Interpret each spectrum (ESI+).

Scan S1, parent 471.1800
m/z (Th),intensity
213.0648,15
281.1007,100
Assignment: Tentatively CC(O)CC(=O)OC(C)CC(=O)OC(C)CC(=O)OC(C)CC(=O)OC(C)CC(=O)O (C20H32O11, [M+Na]+). Class: Carboxylic acids and derivatives. This scan alone may not settle the call. Retention time: 4.2 min.
Candidates for C20H32O11 [M+Na]+, with the chance of each: CC(O)CC(=O)OC(C)CC(=O)OC(C)CC(=O)OC(C)CC(=O)OC(C)CC(=O)O 0.67; none of these 0.33

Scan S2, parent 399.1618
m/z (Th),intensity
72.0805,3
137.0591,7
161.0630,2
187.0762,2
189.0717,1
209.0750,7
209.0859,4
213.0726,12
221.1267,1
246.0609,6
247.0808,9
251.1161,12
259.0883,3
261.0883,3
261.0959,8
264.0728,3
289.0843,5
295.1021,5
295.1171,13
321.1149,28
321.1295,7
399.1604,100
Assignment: Ion C17H28NaO9+, likely [M+Na]+ of C17H28O9; structure open. Class: Carboxylic acids and derivatives. This scan alone may not settle the call. Retention time: 4.3 min.
Annotated peaks: 137.0591 = C8H9O2+; 187.0762 = C12H11O2+; 189.0717 = C6H14NaO5+; 213.0726 = C8H14NaO5+ (loss of C9H14O4); 321.1149 = C11H22NaO9+ (loss of C6H6); 321.1295 = C15H22NaO6+ (loss of C2H6O3); 399.1604 = C17H28NaO9+ (precursor)
Candidates for C17H28O9 [M+Na]+, with the chance of each: COC(=O)CC(C)OC(=O)CC(C)OC(=O)CC(C)OC(=O)CC(C)O (in silico) 0.18; none of these 0.82

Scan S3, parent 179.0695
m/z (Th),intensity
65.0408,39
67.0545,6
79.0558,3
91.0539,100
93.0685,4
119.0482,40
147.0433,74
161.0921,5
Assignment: Tentatively Methyl 4-hydroxycinnamate, COC(=O)C=Cc1ccc(O)cc1 (C10H10O3, [M+H]+). Retention time: 4.2 min.
Annotated peaks: 67.0545 = C5H7+ (loss of C5H4O3); 91.0539 = C7H7+ (loss of C3H4O3); 119.0482 = C8H7O+ (loss of C2H4O2); 147.0433 = C9H7O2+ (loss of CH4O)
Candidates for C10H10O3 [M+H]+, with the chance of each: Methyl 4-hydroxycinnamate, COC(=O)C=Cc1ccc(O)cc1 0.68; none of these 0.32

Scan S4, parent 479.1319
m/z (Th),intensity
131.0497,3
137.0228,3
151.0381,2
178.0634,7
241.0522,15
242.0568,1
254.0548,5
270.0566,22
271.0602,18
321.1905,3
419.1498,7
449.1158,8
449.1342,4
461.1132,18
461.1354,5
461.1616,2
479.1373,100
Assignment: Ion formula C26H23O9+; adduct and structure open. This scan alone may not settle the call. Retention time: 4.2 min.

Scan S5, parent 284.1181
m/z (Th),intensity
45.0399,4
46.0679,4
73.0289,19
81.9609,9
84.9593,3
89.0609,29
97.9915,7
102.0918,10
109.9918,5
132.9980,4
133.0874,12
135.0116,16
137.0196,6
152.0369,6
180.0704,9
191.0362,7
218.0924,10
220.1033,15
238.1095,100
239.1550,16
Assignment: Neutral losses: CH2O2 + H2O to 220.1033. Small ions: 89.0609 C4H9O2+, 73.0289 C3H5O2+. Retention time: 4.1 min.

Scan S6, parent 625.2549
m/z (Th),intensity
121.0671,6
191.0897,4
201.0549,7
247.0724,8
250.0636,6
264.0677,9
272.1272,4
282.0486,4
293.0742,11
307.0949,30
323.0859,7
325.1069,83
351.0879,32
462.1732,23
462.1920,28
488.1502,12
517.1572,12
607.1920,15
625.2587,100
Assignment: [M+H]+ of C36H36N2O8; probably Grossamide or its isomer, COc1cc(C2Oc3c(OC)cc(C=CC(=O)NCCc4ccc(O)cc4)cc3C2C(=O)NCCc2ccc(O)cc2)ccc1O or a near isomer. Retention time: 4.3 min.
Annotated peaks: 191.0897 = C8H15O5+; 201.0549 = C12H9O3+; 247.0724 = C12H11N2O4+; 272.1272 = C16H18NO3+; 293.0742 = C13H13N2O6+; 325.1069 = C19H17O5+; 351.0879 = C20H15O6+; 462.1920 = C27H28NO6+ (loss of C9H9NO2); 517.1572 = C28H25N2O8+ (loss of C8H12); 625.2587 = C36H37N2O8+ (precursor)
Candidates for C36H36N2O8 [M+H]+, with the chance of each: Grossamide or its isomer, COc1cc(C2Oc3c(OC)cc(C=CC(=O)NCCc4ccc(O)cc4)cc3C2C(=O)NCCc2ccc(O)cc2)ccc1O 0.25; COc1cc(O)cc(C2Oc3c(OC)cc(C=CC(=O)NCCc4ccc(O)cc4)cc3C2C(=O)NCCc2ccc(O)cc2)c1 0.03; none of these 0.72

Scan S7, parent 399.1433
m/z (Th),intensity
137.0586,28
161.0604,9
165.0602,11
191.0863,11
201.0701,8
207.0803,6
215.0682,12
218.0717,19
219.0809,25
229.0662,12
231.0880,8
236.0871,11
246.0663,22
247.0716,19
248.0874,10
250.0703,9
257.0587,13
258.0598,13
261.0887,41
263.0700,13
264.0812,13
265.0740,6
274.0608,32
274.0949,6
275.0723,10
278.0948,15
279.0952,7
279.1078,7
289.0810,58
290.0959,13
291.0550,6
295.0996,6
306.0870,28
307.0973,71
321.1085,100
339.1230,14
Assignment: Ion formula C22H23O7+; adduct and structure open. Retention time: 4.3 min.
Annotated peaks: 137.0586 = C8H9O2+; 161.0604 = C10H9O2+; 191.0863 = C15H11+; 201.0701 = C16H9+ (loss of C6H14O7); 207.0803 = C15H11O+ (loss of C7H12O6); 219.0809 = C16H11O+ (loss of C6H12O6); 231.0880 = C10H15O6+ (loss of C12H8O); 261.0887 = C18H13O2+ (loss of C4H10O5); 263.0700 = C17H11O3+ (loss of C5H12O4); 307.0973 = C19H15O4+ (loss of C3H8O3); 339.1230 = C20H19O5+ (loss of C2H4O2)

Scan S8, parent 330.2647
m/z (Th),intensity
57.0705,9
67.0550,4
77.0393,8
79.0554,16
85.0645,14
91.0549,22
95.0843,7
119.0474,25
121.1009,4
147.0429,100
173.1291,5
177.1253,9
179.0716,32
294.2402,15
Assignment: Ion formula C18H36NO4+; adduct and structure open. This scan alone may not settle the call. Retention time: 4.3 min.

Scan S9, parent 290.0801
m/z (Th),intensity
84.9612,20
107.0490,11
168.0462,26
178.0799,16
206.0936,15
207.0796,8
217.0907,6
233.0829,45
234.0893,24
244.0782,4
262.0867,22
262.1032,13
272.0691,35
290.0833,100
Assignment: Ion C18H12NO3+, likely [M+H]+ of C18H11NO3; structure open. Retention time: 4.3 min.
Annotated peaks: 207.0796 = C15H11O+ (loss of C3HNO2); 234.0893 = C16H12NO+ (loss of C2O2); 262.0867 = C17H12NO2+ (loss of CO); 272.0691 = C18H10NO2+ (loss of H2O); 290.0833 = C18H12NO3+ (precursor)

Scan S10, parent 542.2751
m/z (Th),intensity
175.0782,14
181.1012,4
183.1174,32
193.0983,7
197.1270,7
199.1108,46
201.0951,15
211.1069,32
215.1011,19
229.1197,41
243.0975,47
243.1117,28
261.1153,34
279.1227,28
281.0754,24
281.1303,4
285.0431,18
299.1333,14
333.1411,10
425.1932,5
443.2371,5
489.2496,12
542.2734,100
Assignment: Tentative composition C30H40NO8+. This scan alone may not settle the call. Retention time: 4.2 min.
Annotated peaks: 181.1012 = C14H13+; 183.1174 = C14H15+; 199.1108 = C14H15O+; 279.1227 = C15H19O5+; 281.1303 = C22H17+; 425.1932 = C25H29O6+ (loss of C5H11NO2); 489.2496 = C27H37O8+ (loss of C3H3N); 542.2734 = C30H40NO8+ (precursor)

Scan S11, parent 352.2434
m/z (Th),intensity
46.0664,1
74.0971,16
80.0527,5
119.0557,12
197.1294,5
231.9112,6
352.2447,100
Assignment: Tentative composition C18H35NNaO4+. Another ion of the same compound would help confirm this. Retention time: 4.3 min.

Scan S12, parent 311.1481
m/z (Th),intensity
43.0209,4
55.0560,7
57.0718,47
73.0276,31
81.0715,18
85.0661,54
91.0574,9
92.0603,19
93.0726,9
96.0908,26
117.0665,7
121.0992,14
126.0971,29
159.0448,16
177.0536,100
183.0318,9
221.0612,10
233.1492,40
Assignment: Small ions: 85.0661 C5H9O+, 73.0276 C3H5O2+. Retention time: 4.1 min.

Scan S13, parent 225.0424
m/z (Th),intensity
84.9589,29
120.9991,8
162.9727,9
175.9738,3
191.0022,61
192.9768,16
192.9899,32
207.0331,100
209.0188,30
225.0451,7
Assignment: Likely siloxane background ion. Retention time: 4.1 min.

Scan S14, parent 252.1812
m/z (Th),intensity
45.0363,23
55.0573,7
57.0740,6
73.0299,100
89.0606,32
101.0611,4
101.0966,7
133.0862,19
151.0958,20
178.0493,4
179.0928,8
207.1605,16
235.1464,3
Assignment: Tentatively 2-[2-(2-butoxyethoxy)ethoxy]ethyl formate, CCCCOCCOCCOCCOC=O or a related isomer (C11H22O5, [M+NH4]+). Class: Carboxylic acids and derivatives. Retention time: 4.2 min.
Annotated peaks: 73.0299 = C3H5O2+ (loss of C8H21NO3); 89.0606 = C4H9O2+ (loss of C7H17NO3); 101.0966 = C6H13O+ (loss of C5H13NO4); 133.0862 = C6H13O3+ (loss of C5H13NO2); 151.0958 = C6H15O4+ (loss of C5H11NO); 179.0928 = C7H15O5+ (loss of C4H11N); 207.1605 = C10H23O4+ (loss of CH3NO)
Candidates for C11H22O5 [M+NH4]+, with the chance of each: 2-[2-(2-butoxyethoxy)ethoxy]ethyl formate, CCCCOCCOCCOCCOC=O 0.42; none of these 0.58

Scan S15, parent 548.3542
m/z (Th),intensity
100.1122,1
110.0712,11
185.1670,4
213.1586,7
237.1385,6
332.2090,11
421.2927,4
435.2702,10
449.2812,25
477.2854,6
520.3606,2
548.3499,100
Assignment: Tentative composition C27H46N7O5+. This scan alone may not settle the call. Retention time: 4.2 min.
Annotated peaks: 110.0712 = C5H8N3+; 213.1586 = C11H21N2O2+; 237.1385 = C16H17N2+; 332.2090 = C17H26N5O2+; 435.2702 = C21H35N6O4+ (loss of C6H11NO); 520.3606 = C26H46N7O4+ (loss of CO); 548.3499 = C27H46N7O5+ (precursor)

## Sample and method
Source given for the study: unidentified soil organisms
MS platform: TripleTOF 5600
Study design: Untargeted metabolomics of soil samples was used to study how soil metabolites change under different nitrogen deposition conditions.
Material: soil
Method: positive mode, TripleTOF 5600
Data set: Nitrogen deposition soil samples
